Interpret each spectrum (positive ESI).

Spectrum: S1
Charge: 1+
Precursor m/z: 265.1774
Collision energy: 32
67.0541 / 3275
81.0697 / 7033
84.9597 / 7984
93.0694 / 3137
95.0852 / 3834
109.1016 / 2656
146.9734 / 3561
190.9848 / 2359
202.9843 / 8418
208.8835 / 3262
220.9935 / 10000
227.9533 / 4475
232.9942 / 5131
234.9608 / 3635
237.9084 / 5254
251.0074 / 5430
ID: Low-mass fragments fit 109.1016 C8H13+, 95.0852 C7H11+, 93.0694 C7H9+, 81.0697 C6H9+, 67.0541 C5H7+. No formula scored well. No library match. The spectrum may be mixed. RT = 754 s

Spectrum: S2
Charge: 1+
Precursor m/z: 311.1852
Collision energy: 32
57.0702 / 695 "C4H9+"
111.0445 / 525 "C6H7O2+"
153.0547 / 1063 "C8H9O3+"
167.1069 / 493 "C10H15O2+"
181.0495 / 507 "C9H9O4+"
191.1078 / 519
209.1172 / 10000 "C12H17O3+"
237.1123 / 9287 "C13H17O4+"
255.1229 / 2097 "C13H19O5+"
265.1790 / 830 "C16H25O3+"
293.1742 / 1797 "C17H25O4+"
ID: Likely formula C17H26O5 ([M+H]+, ion C17H27O5+). RT = 755 s

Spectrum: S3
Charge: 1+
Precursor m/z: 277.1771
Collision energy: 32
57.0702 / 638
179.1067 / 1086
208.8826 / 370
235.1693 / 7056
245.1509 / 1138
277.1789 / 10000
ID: Likely inorganic or metal-containing ion. A better scan would help confirm this. The spectrum may be mixed. RT = 757 s

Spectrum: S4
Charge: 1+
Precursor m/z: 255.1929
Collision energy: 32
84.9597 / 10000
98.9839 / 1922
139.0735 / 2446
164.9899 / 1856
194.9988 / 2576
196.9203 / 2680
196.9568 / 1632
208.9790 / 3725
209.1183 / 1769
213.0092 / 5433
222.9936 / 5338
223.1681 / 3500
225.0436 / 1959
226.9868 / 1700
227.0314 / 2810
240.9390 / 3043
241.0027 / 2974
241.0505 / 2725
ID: No formula scored well. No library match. The spectrum may be mixed. RT = 757 s

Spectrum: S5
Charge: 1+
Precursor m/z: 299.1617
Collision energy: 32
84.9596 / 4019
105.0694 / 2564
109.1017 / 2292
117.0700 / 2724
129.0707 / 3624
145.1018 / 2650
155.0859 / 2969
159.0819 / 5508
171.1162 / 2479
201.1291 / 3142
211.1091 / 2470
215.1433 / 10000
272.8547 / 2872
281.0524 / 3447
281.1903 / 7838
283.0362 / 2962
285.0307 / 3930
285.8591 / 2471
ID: Ion formula probably C17H24NaO3+. This ion alone may not settle the call. RT = 758 s

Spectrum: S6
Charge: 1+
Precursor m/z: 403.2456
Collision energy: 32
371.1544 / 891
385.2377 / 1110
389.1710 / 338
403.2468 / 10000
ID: The ion is C22H36NaO5+. A better scan would help confirm this. RT = 758 s

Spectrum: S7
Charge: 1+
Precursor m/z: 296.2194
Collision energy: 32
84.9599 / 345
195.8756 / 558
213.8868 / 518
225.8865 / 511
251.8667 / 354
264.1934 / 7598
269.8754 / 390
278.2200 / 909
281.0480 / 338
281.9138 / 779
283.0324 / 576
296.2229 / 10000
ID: Likely inorganic or metal-containing ion. A better scan would help confirm this. RT = 758 s

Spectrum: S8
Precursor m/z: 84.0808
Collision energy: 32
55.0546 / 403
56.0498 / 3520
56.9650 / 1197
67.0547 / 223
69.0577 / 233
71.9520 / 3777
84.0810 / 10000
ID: The ion is C5H10N+. A better scan would help confirm this. The spectrum may be mixed. RT = 759 s

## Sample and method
Instrument: Thermo Q Exactive HF-X Orbitrap
Run type: pooled QC
Sample: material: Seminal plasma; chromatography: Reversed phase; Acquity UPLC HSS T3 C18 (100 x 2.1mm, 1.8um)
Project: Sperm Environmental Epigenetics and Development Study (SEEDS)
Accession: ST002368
